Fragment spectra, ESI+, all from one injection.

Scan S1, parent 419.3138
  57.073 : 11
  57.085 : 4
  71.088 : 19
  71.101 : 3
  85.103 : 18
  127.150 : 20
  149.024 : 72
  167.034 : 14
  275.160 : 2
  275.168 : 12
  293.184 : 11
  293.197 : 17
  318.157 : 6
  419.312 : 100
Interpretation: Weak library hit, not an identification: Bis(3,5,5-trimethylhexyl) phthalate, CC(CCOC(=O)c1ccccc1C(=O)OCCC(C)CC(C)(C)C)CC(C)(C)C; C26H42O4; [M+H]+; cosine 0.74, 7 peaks. Formula: undetermined. RT 4.7 min.

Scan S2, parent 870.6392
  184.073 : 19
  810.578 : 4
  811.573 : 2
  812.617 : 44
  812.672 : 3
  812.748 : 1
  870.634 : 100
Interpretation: Best ion formula, uncertain: C50H90NNaO7P+. This ion alone may not settle the call. RT 7.2 min.

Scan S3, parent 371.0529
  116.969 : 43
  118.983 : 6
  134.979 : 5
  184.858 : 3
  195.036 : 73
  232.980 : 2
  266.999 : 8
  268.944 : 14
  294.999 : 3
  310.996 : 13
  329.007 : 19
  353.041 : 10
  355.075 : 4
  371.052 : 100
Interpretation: Reads as metal adduct ion. RT 7.8 min.

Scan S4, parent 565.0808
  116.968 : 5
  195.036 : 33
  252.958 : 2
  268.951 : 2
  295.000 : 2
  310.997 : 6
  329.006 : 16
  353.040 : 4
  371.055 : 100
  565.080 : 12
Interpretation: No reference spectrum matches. Tentative formulas, best first: C27H22N2O8PS+ (score 0.10, explains 100%). RT 8.1 min.

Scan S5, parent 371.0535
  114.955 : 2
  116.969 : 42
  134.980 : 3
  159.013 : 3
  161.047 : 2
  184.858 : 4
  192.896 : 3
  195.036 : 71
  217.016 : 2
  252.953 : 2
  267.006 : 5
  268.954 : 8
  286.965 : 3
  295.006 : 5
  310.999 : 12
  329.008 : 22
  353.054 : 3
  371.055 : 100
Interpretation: Reads as metal adduct ion. RT 8.1 min.

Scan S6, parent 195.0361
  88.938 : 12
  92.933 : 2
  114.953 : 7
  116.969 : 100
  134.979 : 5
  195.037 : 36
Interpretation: Reads as inorganic or metal-containing ion. RT 8.6 min.

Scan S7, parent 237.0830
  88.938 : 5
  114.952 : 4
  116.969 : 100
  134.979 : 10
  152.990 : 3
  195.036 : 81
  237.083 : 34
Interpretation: Likely calcium adduct ion: CaC8H21O3S+. RT 8.6 min.

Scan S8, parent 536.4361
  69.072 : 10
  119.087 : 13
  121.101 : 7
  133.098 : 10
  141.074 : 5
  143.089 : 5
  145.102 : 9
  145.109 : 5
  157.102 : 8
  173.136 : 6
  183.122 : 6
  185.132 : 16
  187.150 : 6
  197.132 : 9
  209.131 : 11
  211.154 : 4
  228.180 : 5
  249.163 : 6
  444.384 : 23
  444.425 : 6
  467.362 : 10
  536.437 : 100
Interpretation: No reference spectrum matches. Formula: undetermined. Low-mass fragments fit 157.102 C12H13+, 145.102 C11H13+, 121.101 C9H13+. RT 9.4 min.

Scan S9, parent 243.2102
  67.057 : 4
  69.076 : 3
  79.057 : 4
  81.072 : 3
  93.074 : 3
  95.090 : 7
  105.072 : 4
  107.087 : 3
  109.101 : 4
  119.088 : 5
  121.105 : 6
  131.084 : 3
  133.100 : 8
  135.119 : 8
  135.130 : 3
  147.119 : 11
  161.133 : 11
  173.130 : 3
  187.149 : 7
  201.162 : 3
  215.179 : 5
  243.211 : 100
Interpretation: Best ion formula, uncertain: C18H27+. Possibly formed in the source. RT 11.0 min.

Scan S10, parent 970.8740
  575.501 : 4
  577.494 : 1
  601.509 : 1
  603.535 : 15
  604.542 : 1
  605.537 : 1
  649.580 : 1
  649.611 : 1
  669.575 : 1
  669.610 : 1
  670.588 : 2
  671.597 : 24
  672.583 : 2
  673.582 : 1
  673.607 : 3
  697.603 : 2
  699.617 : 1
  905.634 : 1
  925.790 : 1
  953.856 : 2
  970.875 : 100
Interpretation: Best ion formula, uncertain: C62H114NO6+. RT 11.2 min.

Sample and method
Source: Homo sapiens
Method: QTOF positive mode
Material: plasma
Project: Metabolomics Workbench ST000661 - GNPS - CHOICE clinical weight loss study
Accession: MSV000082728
